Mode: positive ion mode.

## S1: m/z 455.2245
strong (>30%): 455.2245 [C21H36NaO9+ (precursor)]
medium (5-30%): 125.0961 211.0939 [C9H16NaO4+] 267.1199 [C12H20NaO5+]
weak (<5%): 81.0705 83.0860 [C6H11+] 93.0702 97.1015 [C7H13+] 99.0443 107.0858 [C8H11+] 109.0648 111.0806 [C7H11O+] 133.1012 135.0802 143.1063 153.0908 165.0911 [C10H13O2+] 171.1014 [C9H15O3+] 189.1120 [C9H17O4+] 212.0974 245.1379 [C12H21O5+] 268.1232
Annotation?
Tentative composition C21H36NaO9+. Eluted at 4.0 min.

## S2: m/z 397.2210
strong (>30%): 97.1015 [C7H13+] 125.0962 175.0388 [C10H7O3+] 189.1119 [C9H17O4+] 227.1274 [C12H19O4+] 245.1168 327.0859 397.2206 [C21H33O7+ (precursor)]
medium (5-30%): 79.0547 [C6H7+] 81.0704 [C6H9+] 83.0861 [C6H11+] 93.0703 [C7H9+] 107.0858 [C8H11+] 109.1014 [C8H13+] 123.0441 [C7H7O2+] 135.0804 151.0389 [C8H7O3+] 153.0909 163.0388 [C9H7O3+] 171.1016 [C9H15O3+] 245.1385 [C12H21O5+] 246.1202
Annotation?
Tentative composition C21H33O7+. This ion alone may not settle the call. (p = 0.75). Eluted at 4.0 min.

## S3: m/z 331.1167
strong (>30%): 331.1168 [C18H19O6+ (precursor)]
medium (5-30%): 81.0704 [C6H9+] 93.0703 [C7H9+] 95.0859 [C7H11+] 99.0444 [C5H7O2+] 107.0859 [C8H11+] 137.0596 [C8H9O2+] 149.0596 [C9H9O2+] 167.0702 [C9H11O3+] 183.0803 [C13H11O+] 211.0751 [C14H11O2+] 271.0958 [C16H15O4+] 288.0988 [C16H16O5+•] 313.2213
weak (<5%): 85.0653 [C5H9O+] 109.0651 [C7H9O+] 109.1015 [C8H13+] 133.1013 147.1165 [C11H15+] 175.1114 [C12H15O+] 225.0907 [C15H13O2+] 243.1017 [C15H15O3+]
Identity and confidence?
Likely formula C18H18O6 ([M+H]+, ion C18H19O6+). (p = 0.81). Eluted at 4.0 min.

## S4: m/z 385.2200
strong (>30%): 95.0859 [C7H11+] 97.1015 [C7H13+] 125.0961 189.1119 [C9H17O4+] 385.2211 [C20H33O7+ (precursor)]
medium (5-30%): 81.0704 [C6H9+] 83.0860 [C6H11+] 93.0703 [C7H9+] 97.0651 [C6H9O+] 99.0444 [C5H7O2+] 107.0858 [C8H11+] 109.1014 [C8H13+] 111.0806 [C7H11O+] 123.0805 135.0803 137.0595 [C8H9O2+] 151.1115 [C10H15O+] 153.0908 159.1017 [C8H15O3+] 167.0701 [C9H11O3+] 179.1066 [C11H15O2+] 227.1270 [C12H19O4+]
What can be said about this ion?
Tentative composition C20H33O7+. This ion alone may not settle the call. (p = 0.73). Eluted at 4.0 min.

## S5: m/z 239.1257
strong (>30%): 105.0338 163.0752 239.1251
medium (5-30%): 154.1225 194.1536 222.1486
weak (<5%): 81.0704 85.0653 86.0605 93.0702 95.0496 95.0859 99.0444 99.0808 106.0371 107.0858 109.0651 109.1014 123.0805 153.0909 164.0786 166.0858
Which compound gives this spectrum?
The ion is C11H20NaO4+. This ion alone may not settle the call. Eluted at 4.0 min.

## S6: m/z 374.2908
strong (>30%): 81.0705 [C6H9+] 93.0703 [C7H9+] 95.0496 [C6H7O+] 95.0860 [C7H11+] 99.0444 [C5H7O2+] 99.0807 [C6H11O+] 107.0858 [C8H11+] 109.0650 [C7H9O+] 109.1014 [C8H13+] 121.1012 123.0805 125.0962 133.1010 137.0959 [C9H13O+] 149.0960 155.1063 [C9H15O2+] 160.1331 [C8H18NO2+] 173.1173 [C9H17O3+] 201.1479 [C11H21O3+] 217.1462 341.1954 374.2900 [C20H40NO5+ (precursor)]
Identity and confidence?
Tentative composition C20H40NO5+. (p = 0.73). Eluted at 4.0 min.

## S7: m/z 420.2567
strong (>30%): 95.0859 [C7H11+] 97.1015 [C7H13+] 125.0961 189.1119 [C9H17O4+] 215.1274 [C11H19O4+] 227.1274 [C12H19O4+] 245.1380 [C12H21O5+] 363.2136 385.2220 [C20H33O7+]
medium (5-30%): 81.0704 [C6H9+] 83.0860 [C6H11+] 93.0703 [C7H9+] 107.0858 [C8H11+] 109.1013 [C8H13+] 123.0805 141.0909 [C8H13O2+] 159.1025 [C8H15O3+] 213.1115 [C11H17O4+] 228.1310 229.1433 [C12H21O4+] 231.1215 [C11H19O5+] 386.2253
Identity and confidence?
Tentative composition C20H38NO8+. Eluted at 4.0 min.

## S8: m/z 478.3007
strong (>30%): 81.0704 [C6H9+] 83.0497 [C5H7O+] 93.0703 [C7H9+] 95.0496 [C6H7O+] 95.0859 [C7H11+] 97.0652 [C6H9O+] 99.0444 [C5H7O2+] 107.0858 [C8H11+] 109.0651 [C7H9O+] 109.1013 [C8H13+] 119.0855 [C9H11+] 121.1013 123.0806 125.0962 127.0753 [C7H11O2+] 133.1012 135.0804 149.0959 153.0909 163.1116 [C11H15O+] 261.1070 262.1100
Best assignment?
Tentative composition C23H44NO9+. (p = 0.58). Eluted at 4.0 min.

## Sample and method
Listed for the study as a whole: Homo sapiens, environmental samples
Acquired on: Orbitrap (Q-Exactive)
Preparation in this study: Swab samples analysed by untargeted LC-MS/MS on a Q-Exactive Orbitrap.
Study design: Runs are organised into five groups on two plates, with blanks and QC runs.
Material: swab
